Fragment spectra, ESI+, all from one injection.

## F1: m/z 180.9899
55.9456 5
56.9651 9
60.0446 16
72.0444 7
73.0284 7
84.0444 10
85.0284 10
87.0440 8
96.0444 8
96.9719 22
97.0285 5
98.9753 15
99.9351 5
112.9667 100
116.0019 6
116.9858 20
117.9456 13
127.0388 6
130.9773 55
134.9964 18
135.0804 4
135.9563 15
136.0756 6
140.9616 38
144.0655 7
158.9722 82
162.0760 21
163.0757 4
Likely inorganic or metal-containing ion. Eluted at 15 s.

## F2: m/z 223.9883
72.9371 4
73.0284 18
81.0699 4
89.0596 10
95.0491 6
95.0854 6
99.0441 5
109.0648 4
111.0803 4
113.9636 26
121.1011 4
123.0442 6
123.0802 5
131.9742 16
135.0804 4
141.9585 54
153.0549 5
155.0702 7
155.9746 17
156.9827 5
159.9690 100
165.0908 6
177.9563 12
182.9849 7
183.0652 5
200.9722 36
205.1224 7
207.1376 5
Likely inorganic or metal-containing ion. A better scan would help confirm this. Eluted at 13 s.

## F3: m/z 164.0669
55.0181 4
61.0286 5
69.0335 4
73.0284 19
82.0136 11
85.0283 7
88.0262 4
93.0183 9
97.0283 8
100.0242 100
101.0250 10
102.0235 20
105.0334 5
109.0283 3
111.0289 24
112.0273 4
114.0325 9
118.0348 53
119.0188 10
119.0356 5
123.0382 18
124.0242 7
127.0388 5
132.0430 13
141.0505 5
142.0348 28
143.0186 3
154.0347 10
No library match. Formula: undetermined. Low-mass fragments fit 97.0283 C5H5O2+, 85.0283 C4H5O2+, 73.0284 C3H5O2+, 61.0286 C2H5O2+. Eluted at 14 s.

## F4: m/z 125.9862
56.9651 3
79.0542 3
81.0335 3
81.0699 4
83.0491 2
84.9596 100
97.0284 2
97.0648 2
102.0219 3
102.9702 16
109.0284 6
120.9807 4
Likely calcium adduct ion: CaC3H4NO2+. Eluted at 13 s.

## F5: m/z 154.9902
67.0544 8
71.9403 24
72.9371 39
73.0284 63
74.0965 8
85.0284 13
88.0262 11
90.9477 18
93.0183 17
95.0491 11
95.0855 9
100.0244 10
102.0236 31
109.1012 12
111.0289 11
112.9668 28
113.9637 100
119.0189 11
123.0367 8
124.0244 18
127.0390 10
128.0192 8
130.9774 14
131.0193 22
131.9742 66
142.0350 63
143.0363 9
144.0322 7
Likely iron adduct ion: FeC4H7N2O+. A better scan would help confirm this. Eluted at 14 s.

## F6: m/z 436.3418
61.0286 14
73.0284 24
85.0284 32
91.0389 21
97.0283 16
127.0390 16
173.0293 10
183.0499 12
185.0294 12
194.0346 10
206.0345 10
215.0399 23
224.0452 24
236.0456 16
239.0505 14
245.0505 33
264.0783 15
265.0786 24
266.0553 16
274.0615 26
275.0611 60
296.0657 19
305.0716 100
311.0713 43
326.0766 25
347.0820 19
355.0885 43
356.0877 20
Ion formula probably C26H46NO4+. A better scan would help confirm this. Much of the strong signal is not assigned to this ion. Eluted at 14 s.

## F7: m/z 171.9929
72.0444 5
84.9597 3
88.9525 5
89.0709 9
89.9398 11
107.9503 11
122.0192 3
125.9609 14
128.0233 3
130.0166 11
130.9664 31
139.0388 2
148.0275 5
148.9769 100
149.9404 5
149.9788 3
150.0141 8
Likely inorganic or metal-containing ion. Eluted at 14 s.

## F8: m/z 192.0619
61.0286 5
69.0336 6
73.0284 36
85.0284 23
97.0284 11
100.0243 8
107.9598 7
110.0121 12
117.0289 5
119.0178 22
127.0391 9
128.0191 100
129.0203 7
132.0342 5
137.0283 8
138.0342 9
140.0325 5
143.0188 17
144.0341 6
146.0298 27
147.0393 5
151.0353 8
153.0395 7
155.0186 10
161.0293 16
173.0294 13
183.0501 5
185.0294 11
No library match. Formula: undetermined. Low-mass fragments fit 127.0391 C6H7O3+, 97.0284 C5H5O2+, 85.0284 C4H5O2+, 73.0284 C3H5O2+, 69.0336 C4H5O+, 61.0286 C2H5O2+. Eluted at 15 s.

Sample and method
Source given for the study: built environment
Instrument: Q Exactive
Sample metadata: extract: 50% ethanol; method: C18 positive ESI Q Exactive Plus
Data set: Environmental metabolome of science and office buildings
